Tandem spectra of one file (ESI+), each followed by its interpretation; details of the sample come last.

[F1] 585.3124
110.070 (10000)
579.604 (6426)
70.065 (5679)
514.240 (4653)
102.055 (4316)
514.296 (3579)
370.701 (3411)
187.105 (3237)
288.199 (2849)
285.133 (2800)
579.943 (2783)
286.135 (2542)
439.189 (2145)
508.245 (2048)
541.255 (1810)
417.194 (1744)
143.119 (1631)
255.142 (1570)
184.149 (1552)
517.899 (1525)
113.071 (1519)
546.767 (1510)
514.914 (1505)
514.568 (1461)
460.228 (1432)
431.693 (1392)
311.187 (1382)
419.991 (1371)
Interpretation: Fragments with one fitting formula: 113.071 C5H9N2O+, 110.070 C5H8N3+, 102.055 C4H8NO2+, 70.065 C4H8N+. Commonly read as 110.070 (histidine immonium), 70.065 (proline immonium), though other structures fit.

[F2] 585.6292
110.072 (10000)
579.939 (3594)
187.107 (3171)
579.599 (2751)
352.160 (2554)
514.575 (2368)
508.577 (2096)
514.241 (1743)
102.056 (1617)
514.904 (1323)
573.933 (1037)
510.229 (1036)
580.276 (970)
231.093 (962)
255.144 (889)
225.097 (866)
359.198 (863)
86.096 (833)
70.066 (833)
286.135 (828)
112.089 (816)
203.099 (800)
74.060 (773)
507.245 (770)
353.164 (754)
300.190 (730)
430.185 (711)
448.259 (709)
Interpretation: Fragments with one fitting formula: 86.096 C5H12N+, 74.060 C3H8NO+, 70.066 C4H8N+.

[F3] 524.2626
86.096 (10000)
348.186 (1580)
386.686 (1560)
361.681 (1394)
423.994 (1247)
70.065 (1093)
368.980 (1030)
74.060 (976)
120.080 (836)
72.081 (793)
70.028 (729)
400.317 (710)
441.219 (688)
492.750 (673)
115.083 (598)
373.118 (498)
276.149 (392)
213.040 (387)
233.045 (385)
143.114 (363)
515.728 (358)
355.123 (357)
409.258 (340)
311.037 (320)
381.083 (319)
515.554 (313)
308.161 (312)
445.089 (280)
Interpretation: Fragments with one fitting formula: 86.096 C5H12N+, 74.060 C3H8NO+, 72.081 C4H10N+, 70.065 C4H8N+, 70.028 C3H4NO+. Commonly read as 86.096 (leucine or isoleucine immonium), though other structures fit.

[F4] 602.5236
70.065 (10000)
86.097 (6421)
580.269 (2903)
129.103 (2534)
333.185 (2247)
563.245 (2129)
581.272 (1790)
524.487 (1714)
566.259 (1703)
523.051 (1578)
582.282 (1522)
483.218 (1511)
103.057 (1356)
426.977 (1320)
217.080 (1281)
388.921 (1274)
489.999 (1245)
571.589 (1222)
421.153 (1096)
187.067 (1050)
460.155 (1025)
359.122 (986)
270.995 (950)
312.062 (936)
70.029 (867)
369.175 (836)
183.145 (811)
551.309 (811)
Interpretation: Fragments with one fitting formula: 129.103 C6H13N2O+, 86.097 C5H12N+, 70.065 C4H8N+, 70.029 C3H4NO+. Commonly read as 86.097 (leucine or isoleucine immonium), 70.065 (proline immonium), though other structures fit.

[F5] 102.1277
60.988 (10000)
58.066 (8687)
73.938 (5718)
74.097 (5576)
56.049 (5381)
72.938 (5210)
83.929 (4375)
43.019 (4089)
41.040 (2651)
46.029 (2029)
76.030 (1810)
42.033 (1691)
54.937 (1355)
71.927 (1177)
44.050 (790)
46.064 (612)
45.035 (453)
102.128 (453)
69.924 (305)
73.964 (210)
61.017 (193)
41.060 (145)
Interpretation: Ion formula probably C6H16N+. The call may need more than this one scan. Much of the strong signal is not assigned to this ion.

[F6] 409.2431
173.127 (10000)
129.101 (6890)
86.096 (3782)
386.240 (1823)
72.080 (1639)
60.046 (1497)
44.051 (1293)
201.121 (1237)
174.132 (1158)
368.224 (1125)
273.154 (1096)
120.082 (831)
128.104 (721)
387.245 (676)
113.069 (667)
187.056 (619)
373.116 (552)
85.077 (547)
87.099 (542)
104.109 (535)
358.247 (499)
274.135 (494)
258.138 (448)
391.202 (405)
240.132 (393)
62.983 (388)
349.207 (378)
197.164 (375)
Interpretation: Fragments with one fitting formula: 86.096 C5H12N+, 72.080 C4H10N+. Commonly read as 86.096 (leucine or isoleucine immonium), though other structures fit.

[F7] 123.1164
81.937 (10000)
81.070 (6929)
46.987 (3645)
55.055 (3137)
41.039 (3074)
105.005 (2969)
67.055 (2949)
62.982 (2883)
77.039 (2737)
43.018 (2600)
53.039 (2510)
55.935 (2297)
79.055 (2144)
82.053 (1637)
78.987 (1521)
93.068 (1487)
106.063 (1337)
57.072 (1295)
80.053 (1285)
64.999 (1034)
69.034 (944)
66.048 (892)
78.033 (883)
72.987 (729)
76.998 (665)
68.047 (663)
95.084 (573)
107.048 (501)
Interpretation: Ion formula probably C9H15+. The call may need more than this one scan. Much of the strong signal is not assigned to this ion.

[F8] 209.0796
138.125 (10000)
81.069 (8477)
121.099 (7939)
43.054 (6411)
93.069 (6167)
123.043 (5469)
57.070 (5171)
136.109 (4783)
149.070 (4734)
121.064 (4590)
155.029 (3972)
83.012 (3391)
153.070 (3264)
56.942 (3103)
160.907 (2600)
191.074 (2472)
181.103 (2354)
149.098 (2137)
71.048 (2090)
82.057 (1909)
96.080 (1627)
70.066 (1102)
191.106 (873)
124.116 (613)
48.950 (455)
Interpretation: Fragments with one fitting formula: 81.069 C6H9+, 70.066 C4H8N+, 57.070 C4H9+, 43.054 C3H7+.

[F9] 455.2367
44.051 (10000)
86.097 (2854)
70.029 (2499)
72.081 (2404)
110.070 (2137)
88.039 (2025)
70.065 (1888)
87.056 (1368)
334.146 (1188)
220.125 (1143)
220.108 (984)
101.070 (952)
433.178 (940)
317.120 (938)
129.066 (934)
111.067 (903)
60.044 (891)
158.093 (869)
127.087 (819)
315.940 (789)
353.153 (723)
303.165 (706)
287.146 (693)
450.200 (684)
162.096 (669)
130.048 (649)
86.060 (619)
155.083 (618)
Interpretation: Fragments with one fitting formula: 101.070 C4H9N2O+, 88.039 C3H6NO2+, 86.097 C5H12N+, 86.060 C4H8NO+, 72.081 C4H10N+, 70.065 C4H8N+, 70.029 C3H4NO+, 60.044 C2H6NO+. Commonly read as 86.097 (leucine or isoleucine immonium), 70.065 (proline immonium), though other structures fit.

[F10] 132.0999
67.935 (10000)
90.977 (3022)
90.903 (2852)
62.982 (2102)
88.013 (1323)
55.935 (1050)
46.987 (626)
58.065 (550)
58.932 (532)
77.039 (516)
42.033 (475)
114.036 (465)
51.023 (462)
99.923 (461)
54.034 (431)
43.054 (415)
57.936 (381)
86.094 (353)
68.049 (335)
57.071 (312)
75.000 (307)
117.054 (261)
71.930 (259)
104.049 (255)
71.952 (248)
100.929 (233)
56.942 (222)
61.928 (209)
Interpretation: Fragments with one fitting formula: 58.065 C3H8N+.

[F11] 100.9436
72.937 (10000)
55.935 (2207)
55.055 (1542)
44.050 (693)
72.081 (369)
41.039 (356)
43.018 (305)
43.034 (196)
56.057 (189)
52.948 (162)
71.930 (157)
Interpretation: Unassigned.

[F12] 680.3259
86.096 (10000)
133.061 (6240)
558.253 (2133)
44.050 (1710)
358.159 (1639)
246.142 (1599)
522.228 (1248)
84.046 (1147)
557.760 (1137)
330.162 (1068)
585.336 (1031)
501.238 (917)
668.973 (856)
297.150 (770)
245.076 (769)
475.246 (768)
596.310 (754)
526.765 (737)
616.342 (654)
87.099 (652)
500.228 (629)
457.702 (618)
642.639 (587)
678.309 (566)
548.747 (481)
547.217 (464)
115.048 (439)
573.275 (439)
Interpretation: Fragments with one fitting formula: 86.096 C5H12N+, 44.050 C2H6N+. Commonly read as 86.096 (leucine or isoleucine immonium), though other structures fit.

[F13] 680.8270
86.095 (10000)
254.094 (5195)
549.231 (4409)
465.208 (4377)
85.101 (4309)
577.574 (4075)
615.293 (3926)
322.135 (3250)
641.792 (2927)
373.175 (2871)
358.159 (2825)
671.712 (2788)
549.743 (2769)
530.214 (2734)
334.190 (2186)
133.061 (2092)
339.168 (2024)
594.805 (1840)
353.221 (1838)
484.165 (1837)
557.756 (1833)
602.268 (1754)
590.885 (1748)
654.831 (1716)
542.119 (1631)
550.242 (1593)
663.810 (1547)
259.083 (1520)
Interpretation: Fragments with one fitting formula: 85.101 C6H13+.

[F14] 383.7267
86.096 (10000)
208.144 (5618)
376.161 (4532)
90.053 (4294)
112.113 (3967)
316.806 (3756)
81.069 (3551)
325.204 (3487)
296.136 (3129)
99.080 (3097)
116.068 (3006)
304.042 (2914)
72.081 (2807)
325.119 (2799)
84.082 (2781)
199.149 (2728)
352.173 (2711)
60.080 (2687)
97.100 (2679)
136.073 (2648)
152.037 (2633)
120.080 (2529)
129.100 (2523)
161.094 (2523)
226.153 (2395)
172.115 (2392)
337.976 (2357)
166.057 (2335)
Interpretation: Fragments with one fitting formula: 99.080 C6H11O+, 86.096 C5H12N+, 81.069 C6H9+, 72.081 C4H10N+. Commonly read as 86.096 (leucine or isoleucine immonium), though other structures fit.

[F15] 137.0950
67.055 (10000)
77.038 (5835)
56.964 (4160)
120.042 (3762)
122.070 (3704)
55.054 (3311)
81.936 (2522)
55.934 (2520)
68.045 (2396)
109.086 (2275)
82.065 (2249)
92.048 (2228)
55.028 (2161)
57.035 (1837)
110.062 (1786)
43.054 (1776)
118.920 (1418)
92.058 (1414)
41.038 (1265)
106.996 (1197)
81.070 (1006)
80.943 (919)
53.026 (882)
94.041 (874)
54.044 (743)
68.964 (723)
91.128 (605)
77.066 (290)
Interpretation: Fragments with one fitting formula: 82.065 C5H8N+, 81.070 C6H9+, 77.038 C6H5+, 67.055 C5H7+, 55.054 C4H7+, 43.054 C3H7+, 41.038 C3H5+.

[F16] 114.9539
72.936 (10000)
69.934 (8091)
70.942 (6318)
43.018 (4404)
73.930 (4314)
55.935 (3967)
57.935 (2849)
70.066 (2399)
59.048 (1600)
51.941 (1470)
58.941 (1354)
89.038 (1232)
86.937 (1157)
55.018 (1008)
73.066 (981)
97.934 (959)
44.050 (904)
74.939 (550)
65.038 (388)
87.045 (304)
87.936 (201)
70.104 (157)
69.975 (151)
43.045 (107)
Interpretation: Reads as inorganic or metal-containing ion. Estimated probability 0.80.

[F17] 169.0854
95.085 (10000) C7H11+ (loss of C2H2O3)
96.937 (6680)
51.940 (5186)
109.065 (3962) C7H9O+ (loss of C2H4O2)
99.044 (2136) C5H7O2+ (loss of C4H6O)
109.101 (2117)
169.084 (2115) precursor
85.028 (1937) C4H5O2+ (loss of C5H8O)
78.950 (1926)
108.966 (1663)
57.034 (1578) C3H5O+
41.038 (1531) C3H5+
151.073 (1390)
67.051 (1278)
83.012 (1229) C4H3O2+ (loss of C5H10O)
140.044 (1204)
115.053 (1172)
43.020 (1057)
72.078 (1057)
79.052 (977)
70.063 (974)
93.068 (883)
94.041 (862)
72.938 (700)
67.933 (648)
55.019 (646)
52.947 (640)
126.946 (613)
Interpretation: Likely formula C9H12O3 ([M+H]+, ion C9H13O3+). Estimated probability 0.80.

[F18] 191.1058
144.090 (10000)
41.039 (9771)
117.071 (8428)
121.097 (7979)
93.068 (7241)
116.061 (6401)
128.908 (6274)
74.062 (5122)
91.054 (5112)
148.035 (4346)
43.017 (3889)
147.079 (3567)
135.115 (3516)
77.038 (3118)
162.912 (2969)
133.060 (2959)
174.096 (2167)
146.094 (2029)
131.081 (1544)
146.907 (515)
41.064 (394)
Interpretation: Likely formula C12H14O2 ([M+H]+, ion C12H15O2+). Much of the strong signal is not assigned to this ion.

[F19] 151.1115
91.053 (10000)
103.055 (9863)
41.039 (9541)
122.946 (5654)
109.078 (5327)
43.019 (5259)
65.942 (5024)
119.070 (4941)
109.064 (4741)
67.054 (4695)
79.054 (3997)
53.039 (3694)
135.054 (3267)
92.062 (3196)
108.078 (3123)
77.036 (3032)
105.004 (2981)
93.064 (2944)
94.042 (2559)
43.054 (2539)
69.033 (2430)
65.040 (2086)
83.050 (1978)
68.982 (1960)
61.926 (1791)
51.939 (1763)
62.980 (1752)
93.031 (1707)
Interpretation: Composition C10H15O+; not identified further.

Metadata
Species: Homo sapiens
Instrument: 6545 Q-TOF LC/MS
Study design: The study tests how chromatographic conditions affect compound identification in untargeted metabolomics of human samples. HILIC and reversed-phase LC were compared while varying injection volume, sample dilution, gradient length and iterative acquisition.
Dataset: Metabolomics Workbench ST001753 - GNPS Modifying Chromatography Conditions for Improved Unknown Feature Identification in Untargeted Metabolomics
